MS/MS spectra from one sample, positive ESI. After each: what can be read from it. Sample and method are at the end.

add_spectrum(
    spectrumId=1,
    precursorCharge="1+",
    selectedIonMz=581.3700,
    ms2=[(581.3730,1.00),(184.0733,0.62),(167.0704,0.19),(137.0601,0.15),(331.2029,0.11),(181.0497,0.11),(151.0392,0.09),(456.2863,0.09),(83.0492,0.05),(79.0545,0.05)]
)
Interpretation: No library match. Candidate ion formulas, none certain: C33H49N4O5+, score 0.13. By mass alone: 137.0601 C8H9O2+, 83.0492 C5H7O+, 79.0545 C6H7+. RT = 3.9 min

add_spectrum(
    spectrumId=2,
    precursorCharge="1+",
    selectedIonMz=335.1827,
    ms2=[(335.1836,1.00,"C17H28NaO5+ precursor"),(210.1128,0.15),(176.0705,0.05),(181.0497,0.03,"C9H9O4+ (C8H19NaO lost)"),(93.0698,0.03,"C7H9+"),(317.1738,0.03,"C17H26NaO4+ (H2O lost)"),(123.0802,0.03,"C8H11O+"),(125.0964,0.03),(317.2122,0.03),(109.0649,0.03,"C7H9O+")]
)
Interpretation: Likely formula C17H28O5 ([M+Na]+, ion C17H28NaO5+). Confidence 0.82. RT = 3.8 min

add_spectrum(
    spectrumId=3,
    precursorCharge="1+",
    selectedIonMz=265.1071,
    ms2=[(247.1328,1.00),(73.0288,0.77,"C3H5O2+ (C11H12O3 lost)"),(205.1225,0.74),(99.0440,0.60,"C5H7O2+ (C9H10O3 lost)"),(95.0854,0.59,"C7H11+ (C7H6O5 lost)"),(107.0855,0.52,"C8H11+ (C6H6O5 lost)"),(93.0699,0.52,"C7H9+ (C7H8O5 lost)"),(89.0595,0.51,"C4H9O2+ (C10H8O3 lost)"),(137.0960,0.50,"C9H13O+ (C5H4O4 lost)"),(81.0701,0.49,"C6H9+ (C8H8O5 lost)")]
)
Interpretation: Tentative composition C14H17O5+. This spectrum alone may not be enough to confirm it. Confidence 0.70. RT = 3.8 min

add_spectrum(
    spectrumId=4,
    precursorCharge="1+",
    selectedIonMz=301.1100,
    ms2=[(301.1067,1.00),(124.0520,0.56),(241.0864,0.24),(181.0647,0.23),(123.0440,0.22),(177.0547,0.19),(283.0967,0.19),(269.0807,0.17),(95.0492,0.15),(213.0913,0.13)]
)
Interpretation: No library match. No formula scored well. By mass alone: 123.0440 C7H7O2+, 95.0492 C6H7O+. RT = 3.9 min

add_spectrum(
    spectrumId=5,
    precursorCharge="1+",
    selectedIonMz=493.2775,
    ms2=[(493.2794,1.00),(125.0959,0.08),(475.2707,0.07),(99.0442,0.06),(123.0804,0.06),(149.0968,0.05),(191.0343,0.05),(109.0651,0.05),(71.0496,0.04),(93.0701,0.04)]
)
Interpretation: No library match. Candidate ion formulas, none certain: C27H41O8+, score 0.66. If C27H41O8+: main product ions: 475.2707 C27H39O7+, 191.0343 C10H7O4+, 149.0968 C10H13O+, 123.0804 C8H11O+, 109.0651 C7H9O+, 99.0442 C5H7O2+, 93.0701 C7H9+, 71.0496 C4H7O+. RT = 4.0 min

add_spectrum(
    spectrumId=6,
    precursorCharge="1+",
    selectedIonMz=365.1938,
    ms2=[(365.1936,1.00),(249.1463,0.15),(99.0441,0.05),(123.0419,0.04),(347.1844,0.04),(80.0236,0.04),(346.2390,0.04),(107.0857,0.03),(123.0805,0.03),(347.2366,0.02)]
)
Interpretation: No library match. No formula scored well. Mass differences fit H2O to 347.1844. By mass alone: 123.0805 C8H11O+, 107.0857 C8H11+, 99.0441 C5H7O2+. RT = 3.9 min

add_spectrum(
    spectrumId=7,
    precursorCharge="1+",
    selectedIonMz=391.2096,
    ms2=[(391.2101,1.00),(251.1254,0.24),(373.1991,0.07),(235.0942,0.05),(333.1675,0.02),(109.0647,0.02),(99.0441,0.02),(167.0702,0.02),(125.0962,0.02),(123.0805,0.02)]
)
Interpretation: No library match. Candidate ion formulas, none certain: C20H32NaO6+, score 0.63. The first would be C20H32O6 as [M+Na]+. If C20H32NaO6+: peaks explained: 373.1991 C20H30NaO5+, 333.1675 C17H26NaO5+, 251.1254 C12H20NaO4+, 235.0942 C11H16NaO4+, 167.0702 C9H11O3+, 123.0805 C8H11O+, 109.0647 C7H9O+, 99.0441 C5H7O2+. Mass differences fit H2O to 373.1991. RT = 3.9 min

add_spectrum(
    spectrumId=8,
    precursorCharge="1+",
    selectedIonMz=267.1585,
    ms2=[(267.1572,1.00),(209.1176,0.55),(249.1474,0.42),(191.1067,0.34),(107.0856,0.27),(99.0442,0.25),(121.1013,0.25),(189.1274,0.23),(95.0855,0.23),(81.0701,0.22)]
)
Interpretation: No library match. No formula scored well. Mass differences fit H2O to 249.1474. By mass alone: 107.0856 C8H11+, 99.0442 C5H7O2+, 95.0855 C7H11+, 81.0701 C6H9+. RT = 3.9 min

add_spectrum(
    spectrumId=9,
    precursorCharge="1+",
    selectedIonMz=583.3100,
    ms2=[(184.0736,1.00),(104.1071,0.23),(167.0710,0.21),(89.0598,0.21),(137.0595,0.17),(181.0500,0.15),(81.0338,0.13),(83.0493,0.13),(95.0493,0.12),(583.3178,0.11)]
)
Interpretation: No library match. No formula scored well. By mass alone: 167.0710 C9H11O3+, 104.1071 C5H14NO+, 95.0493 C6H7O+, 89.0598 C4H9O2+, 83.0493 C5H7O+, 81.0338 C5H5O+. RT = 3.9 min

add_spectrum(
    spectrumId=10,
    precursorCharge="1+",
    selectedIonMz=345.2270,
    ms2=[(83.0857,1.00,"C6H11+"),(55.0548,0.50,"C4H7+"),(97.1013,0.49,"C7H13+"),(217.1436,0.40,"C11H21O4+ (C7H12O2 lost)"),(111.0805,0.39,"C7H11O+"),(125.0962,0.38),(93.0699,0.23,"C7H9+"),(107.0856,0.22,"C8H11+"),(69.0702,0.22,"C5H9+"),(129.0911,0.22,"C7H13O2+")]
)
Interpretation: Tentative composition C18H33O6+. RT = 3.9 min

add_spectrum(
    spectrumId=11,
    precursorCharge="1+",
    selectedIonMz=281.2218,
    ms2=[(281.2222,1.00,"C16H29N2O2+ precursor"),(263.2118,0.36,"C16H27N2O+ (H2O lost)"),(211.0757,0.15),(111.0440,0.07,"C6H7O2+ (C10H22N2 lost)"),(95.0491,0.06,"C6H7O+ (C10H22N2O lost)"),(221.1174,0.06),(107.0495,0.05,"C7H7O+ (C9H22N2O lost)"),(135.0806,0.05,"C9H11O+ (C7H18N2O lost)"),(195.1011,0.04),(127.1116,0.04,"C8H15O+ (C8H14N2O lost)")]
)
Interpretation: Likely formula C16H28N2O2 ([M+H]+, ion C16H29N2O2+). Confidence 0.73. RT = 3.8 min

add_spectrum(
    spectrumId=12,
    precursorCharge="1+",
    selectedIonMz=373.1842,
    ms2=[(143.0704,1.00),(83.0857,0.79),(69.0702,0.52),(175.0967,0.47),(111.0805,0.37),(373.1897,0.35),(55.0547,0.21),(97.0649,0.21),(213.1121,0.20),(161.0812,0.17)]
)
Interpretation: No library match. Candidate ion formulas, none certain: C18H29O8+, score 0.38. By mass alone: 161.0812 C7H13O4+, 143.0704 C7H11O3+, 111.0805 C7H11O+, 97.0649 C6H9O+, 83.0857 C6H11+, 69.0702 C5H9+, 55.0547 C4H7+. RT = 3.8 min

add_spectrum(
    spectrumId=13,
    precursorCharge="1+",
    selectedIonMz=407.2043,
    ms2=[(407.2032,1.00,"C20H32NaO7+ precursor"),(251.1255,0.76,"C12H20NaO4+ (C8H12O3 lost)"),(293.1357,0.11,"C14H22NaO5+ (C6H10O2 lost)"),(389.1937,0.10,"C20H30NaO6+ (H2O lost)"),(234.1489,0.09),(233.1152,0.07,"C12H18NaO3+ (C8H14O4 lost)"),(252.1288,0.05),(265.1410,0.04,"C13H22NaO4+ (C7H10O3 lost)"),(167.0683,0.03,"C7H12NaO3+"),(309.1664,0.03)]
)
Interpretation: Tentative composition C20H32NaO7+. A better scan would help confirm this. Confidence 0.69. RT = 3.8 min

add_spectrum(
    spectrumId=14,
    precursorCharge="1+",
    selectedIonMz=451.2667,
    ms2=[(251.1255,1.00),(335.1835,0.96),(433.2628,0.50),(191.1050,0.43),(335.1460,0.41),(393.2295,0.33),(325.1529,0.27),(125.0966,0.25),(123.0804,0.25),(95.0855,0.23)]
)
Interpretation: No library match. No formula scored well. By mass alone: 123.0804 C8H11O+, 95.0855 C7H11+. RT = 4.0 min

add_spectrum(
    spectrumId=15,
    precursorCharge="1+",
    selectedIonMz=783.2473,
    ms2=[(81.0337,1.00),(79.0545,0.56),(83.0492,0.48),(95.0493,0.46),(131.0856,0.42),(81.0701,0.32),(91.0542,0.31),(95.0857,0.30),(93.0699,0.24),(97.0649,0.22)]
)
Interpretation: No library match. No formula scored well. By mass alone: 131.0856 C10H11+, 97.0649 C6H9O+, 95.0857 C7H11+, 95.0493 C6H7O+, 93.0699 C7H9+, 91.0542 C7H7+, 83.0492 C5H7O+, 81.0701 C6H9+, 81.0337 C5H5O+, 79.0545 C6H7+. RT = 3.8 min

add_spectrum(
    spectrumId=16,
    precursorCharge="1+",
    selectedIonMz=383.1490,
    ms2=[(383.1501,1.00,"C22H23O6+ precursor"),(123.0417,0.45),(351.1230,0.44,"C21H19O5+ (CH4O lost)"),(291.1014,0.31,"C19H15O3+ (C3H8O3 lost)"),(337.1069,0.30,"C20H17O5+ (C2H6O lost)"),(352.1303,0.27,"C21H20O5+•"),(368.1257,0.25,"C21H20O6+•"),(323.1277,0.24,"C20H19O4+ (C2H4O2 lost)"),(263.1064,0.21,"C18H15O2+ (C4H8O4 lost)"),(97.0649,0.18,"C6H9O+")]
)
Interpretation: Tentative composition C22H23O6+. Confidence 0.81. RT = 3.8 min

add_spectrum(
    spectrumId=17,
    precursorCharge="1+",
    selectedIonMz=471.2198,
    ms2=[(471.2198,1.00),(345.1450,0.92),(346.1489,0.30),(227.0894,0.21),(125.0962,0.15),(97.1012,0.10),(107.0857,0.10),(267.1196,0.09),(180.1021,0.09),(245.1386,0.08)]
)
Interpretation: Tentative composition C21H36NaO10+. This ion alone may not settle the call. RT = 3.9 min

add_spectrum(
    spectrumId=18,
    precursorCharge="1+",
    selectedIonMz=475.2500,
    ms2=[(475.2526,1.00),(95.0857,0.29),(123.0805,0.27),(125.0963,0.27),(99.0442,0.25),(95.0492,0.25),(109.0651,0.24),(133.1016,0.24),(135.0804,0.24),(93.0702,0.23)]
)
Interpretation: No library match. Candidate ion formulas, none certain: C27H39O5S+, score 0.41. By mass alone: 135.0804 C9H11O+, 123.0805 C8H11O+, 109.0651 C7H9O+, 99.0442 C5H7O2+, 95.0857 C7H11+, 95.0492 C6H7O+, 93.0702 C7H9+. RT = 3.9 min

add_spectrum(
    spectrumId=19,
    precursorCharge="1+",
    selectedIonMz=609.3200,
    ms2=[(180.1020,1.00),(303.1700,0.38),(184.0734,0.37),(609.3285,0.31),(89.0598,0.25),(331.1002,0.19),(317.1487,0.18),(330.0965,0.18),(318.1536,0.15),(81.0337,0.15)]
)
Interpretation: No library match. No formula scored well. By mass alone: 89.0598 C4H9O2+, 81.0337 C5H5O+. RT = 4.0 min

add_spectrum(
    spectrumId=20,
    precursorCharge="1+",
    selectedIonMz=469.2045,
    ms2=[(469.2022,1.00,"C21H34NaO10+ precursor"),(225.0736,0.41,"C9H14NaO5+"),(125.0962,0.13),(97.1013,0.08,"C7H13+"),(189.1118,0.08,"C9H17O4+"),(107.0856,0.06,"C8H11+"),(267.1205,0.06,"C12H20NaO5+"),(95.0858,0.05,"C7H11+"),(123.0437,0.05,"C7H7O2+"),(245.1384,0.05,"C12H21O5+")]
)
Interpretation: Likely formula C21H34O10 ([M+Na]+, ion C21H34NaO10+). Confidence 0.77. RT = 4.0 min

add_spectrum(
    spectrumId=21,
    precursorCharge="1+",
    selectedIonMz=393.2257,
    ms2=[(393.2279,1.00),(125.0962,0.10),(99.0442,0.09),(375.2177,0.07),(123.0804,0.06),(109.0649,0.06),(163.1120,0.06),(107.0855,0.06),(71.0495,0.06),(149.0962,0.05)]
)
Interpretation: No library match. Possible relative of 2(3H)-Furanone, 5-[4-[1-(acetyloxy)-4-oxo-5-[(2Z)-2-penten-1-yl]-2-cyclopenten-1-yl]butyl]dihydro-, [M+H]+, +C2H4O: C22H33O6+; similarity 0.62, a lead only. Candidate ion formulas, none certain: C22H33O6+, score 0.87. If C22H33O6+: assigned ions: 375.2177 C22H31O5+, 163.1120 C11H15O+, 149.0962 C10H13O+, 123.0804 C8H11O+, 109.0649 C7H9O+, 107.0855 C8H11+, 99.0442 C5H7O2+, 71.0495 C4H7O+. RT = 3.9 min

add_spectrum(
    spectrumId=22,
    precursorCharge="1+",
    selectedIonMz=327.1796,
    ms2=[(183.1017,1.00,"C10H15O3+ (C7H12O3 lost)"),(123.0805,0.49,"C8H11O+"),(273.1481,0.33,"C17H21O3+ (3 H2O lost)"),(165.0912,0.24,"C10H13O2+ (C7H14O4 lost)"),(295.0603,0.22),(111.0805,0.20,"C7H11O+"),(125.0961,0.19),(137.0598,0.18,"C8H9O2+ (C9H18O4 lost)"),(139.0754,0.17,"C8H11O2+ (C9H16O4 lost)"),(137.0963,0.17,"C9H13O+ (C8H14O5 lost)")]
)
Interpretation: Likely formula C17H26O6 ([M+H]+, ion C17H27O6+). Confidence 0.74. RT = 4.0 min

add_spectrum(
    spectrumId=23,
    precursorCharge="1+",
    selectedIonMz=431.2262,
    ms2=[(125.0962,1.00),(97.1012,0.77,"C7H13+"),(189.1122,0.76,"C9H17O4+"),(123.0805,0.75,"C8H11O+"),(287.1487,0.58,"C14H23O6+ (C7H12O3 lost)"),(81.0701,0.44,"C6H9+"),(151.0755,0.44,"C9H11O2+"),(95.0855,0.39,"C7H11+"),(227.1278,0.30,"C12H19O4+"),(128.0706,0.27)]
)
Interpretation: Tentative composition C21H35O9+. RT = 4.0 min

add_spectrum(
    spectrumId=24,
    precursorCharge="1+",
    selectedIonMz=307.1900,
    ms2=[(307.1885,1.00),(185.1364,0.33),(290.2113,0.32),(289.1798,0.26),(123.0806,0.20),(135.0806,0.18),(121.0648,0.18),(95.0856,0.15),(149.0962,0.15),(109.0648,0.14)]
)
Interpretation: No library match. No formula scored well. Mass differences fit H2O to 289.1798. By mass alone: 149.0962 C10H13O+, 135.0806 C9H11O+, 123.0806 C8H11O+, 121.0648 C8H9O+, 109.0648 C7H9O+, 95.0856 C7H11+. RT = 4.0 min

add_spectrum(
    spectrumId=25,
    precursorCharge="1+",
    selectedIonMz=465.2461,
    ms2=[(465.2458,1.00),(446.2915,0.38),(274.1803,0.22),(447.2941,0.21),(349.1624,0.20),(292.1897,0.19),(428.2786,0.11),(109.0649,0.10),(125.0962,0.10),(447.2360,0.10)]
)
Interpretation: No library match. No formula scored well. Mass differences fit H2O to 447.2360. By mass alone: 109.0649 C7H9O+. RT = 4.0 min

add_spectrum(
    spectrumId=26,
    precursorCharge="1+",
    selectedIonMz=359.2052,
    ms2=[(83.0857,1.00,"C6H11+"),(143.0704,0.46,"C7H11O3+"),(111.0805,0.46,"C7H11O+"),(55.0548,0.36,"C4H7+"),(69.0702,0.35,"C5H9+"),(175.0967,0.31,"C8H15O4+ (C10H16O3 lost)"),(97.1013,0.21,"C7H13+"),(125.0962,0.20),(231.1228,0.20,"C11H19O5+ (C7H12O2 lost)"),(359.2077,0.20,"C18H31O7+ precursor")]
)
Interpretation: Tentative composition C18H31O7+. Confidence 0.57. RT = 3.8 min.
Candidates for C18H30O7 [M+H]+, with the chance of each: 16% 9-[(8-carboxyoctanoyl)oxy]-9-oxononanoic acid, O=C(O)CCCCCCCC(=O)OC(=O)CCCCCCCC(=O)O | 84% none of these

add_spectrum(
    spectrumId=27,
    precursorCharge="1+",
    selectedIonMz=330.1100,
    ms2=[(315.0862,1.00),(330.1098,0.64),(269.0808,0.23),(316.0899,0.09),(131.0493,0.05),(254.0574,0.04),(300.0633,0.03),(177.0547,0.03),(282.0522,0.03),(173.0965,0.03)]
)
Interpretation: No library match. Candidate ion formulas, none certain: C14H21NO6P+, score 0.70. If C14H21NO6P+: peaks explained: 254.0574 C11H13NO4P+, 131.0493 C9H7O+. RT = 3.8 min

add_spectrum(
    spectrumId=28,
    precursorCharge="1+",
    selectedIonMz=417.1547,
    ms2=[(167.0704,1.00,"C9H11O3+"),(181.0496,0.48,"C9H9O4+"),(191.0704,0.29,"C11H11O3+"),(173.0599,0.21,"C11H9O2+"),(233.0807,0.09,"C13H13O4+ (C9H12O4 lost)"),(387.1446,0.08,"C21H23O7+ (CH2O lost)"),(131.0492,0.06,"C9H7O+"),(163.0751,0.05,"C10H11O2+"),(235.0969,0.05,"C13H15O4+ (C9H10O4 lost)"),(205.0863,0.05,"C12H13O3+")]
)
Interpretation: [M+H-H2O]+ of C22H26O9; best candidate, uncertain: Ciwujiatone, COc1cc(C(=O)C2COC(c3cc(OC)c(O)c(OC)c3)C2CO)cc(OC)c1O. Confidence 0.57. RT = 4.0 min.
Candidates for C22H26O9 [M+H-H2O]+, with the chance of each: 57% Ciwujiatone, COc1cc(C(=O)C2COC(c3cc(OC)c(O)c(OC)c3)C2CO)cc(OC)c1O | 3% COc1cc(C2OCC3C2COC3(O)c2cc(OC)c(O)c(OC)c2)cc(OC)c1O (in silico) | 40% none of these

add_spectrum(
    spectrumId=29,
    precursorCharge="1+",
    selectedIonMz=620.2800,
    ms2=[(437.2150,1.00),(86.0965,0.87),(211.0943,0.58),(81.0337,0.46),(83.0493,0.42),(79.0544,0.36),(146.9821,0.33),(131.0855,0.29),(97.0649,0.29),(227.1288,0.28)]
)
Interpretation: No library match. No formula scored well. By mass alone: 131.0855 C10H11+, 97.0649 C6H9O+, 86.0965 C5H12N+, 83.0493 C5H7O+, 81.0337 C5H5O+, 79.0544 C6H7+. RT = 3.9 min

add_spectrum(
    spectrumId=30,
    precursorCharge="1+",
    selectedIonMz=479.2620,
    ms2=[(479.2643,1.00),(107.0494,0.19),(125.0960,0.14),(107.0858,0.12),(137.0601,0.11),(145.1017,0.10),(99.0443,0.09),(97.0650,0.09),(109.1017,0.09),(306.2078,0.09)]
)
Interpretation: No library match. Candidate ion formulas, none certain: C26H39O8+, score 0.13. By mass alone: 145.1017 C11H13+, 137.0601 C8H9O2+, 109.1017 C8H13+, 107.0858 C8H11+, 107.0494 C7H7O+, 99.0443 C5H7O2+, 97.0650 C6H9O+. RT = 3.9 min

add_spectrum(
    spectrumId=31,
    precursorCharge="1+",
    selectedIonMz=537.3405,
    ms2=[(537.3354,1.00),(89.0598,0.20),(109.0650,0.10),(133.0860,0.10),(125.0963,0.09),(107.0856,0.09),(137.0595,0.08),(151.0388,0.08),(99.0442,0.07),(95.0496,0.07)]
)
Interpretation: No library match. Candidate ion formulas, none certain: C30H49O8+, score 0.24. By mass alone: 109.0650 C7H9O+, 107.0856 C8H11+, 99.0442 C5H7O2+, 95.0496 C6H7O+, 89.0598 C4H9O2+. RT = 3.9 min

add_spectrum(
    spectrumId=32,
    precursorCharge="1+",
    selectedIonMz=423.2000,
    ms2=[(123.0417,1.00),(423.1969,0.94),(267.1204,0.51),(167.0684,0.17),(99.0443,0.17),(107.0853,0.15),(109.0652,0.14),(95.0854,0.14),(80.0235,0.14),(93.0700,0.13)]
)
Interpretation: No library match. No formula scored well. By mass alone: 109.0652 C7H9O+, 107.0853 C8H11+, 99.0443 C5H7O2+, 95.0854 C7H11+, 93.0700 C7H9+. RT = 4.0 min

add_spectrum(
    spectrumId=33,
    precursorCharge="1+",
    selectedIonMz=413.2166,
    ms2=[(123.0805,1.00,"C8H11O+"),(413.2176,0.65,"C21H33O8+ precursor"),(95.0856,0.63,"C7H11+"),(151.0755,0.62,"C9H11O2+"),(81.0701,0.59,"C6H9+"),(125.0961,0.56),(97.1013,0.49,"C7H13+"),(189.1122,0.30,"C9H17O4+"),(121.0286,0.20,"C7H5O2+"),(83.0857,0.19,"C6H11+")]
)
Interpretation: Tentative composition C21H33O8+. Confidence 0.81. RT = 4.0 min

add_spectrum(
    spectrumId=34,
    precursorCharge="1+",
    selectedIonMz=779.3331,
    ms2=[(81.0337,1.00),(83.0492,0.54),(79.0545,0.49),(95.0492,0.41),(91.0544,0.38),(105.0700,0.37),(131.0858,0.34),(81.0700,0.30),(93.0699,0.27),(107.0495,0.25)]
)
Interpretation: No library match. No formula scored well. By mass alone: 131.0858 C10H11+, 107.0495 C7H7O+, 105.0700 C8H9+, 95.0492 C6H7O+, 93.0699 C7H9+, 91.0544 C7H7+, 83.0492 C5H7O+, 81.0700 C6H9+, 81.0337 C5H5O+, 79.0545 C6H7+. RT = 3.8 min

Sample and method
Sample origin: Homo sapiens
Mass spectrometer: Q Exactive
Sample: method: C18 RP-UHPLC Q Exactive positive; extract: 90% methanol; material: feces; swab type: S3
Study: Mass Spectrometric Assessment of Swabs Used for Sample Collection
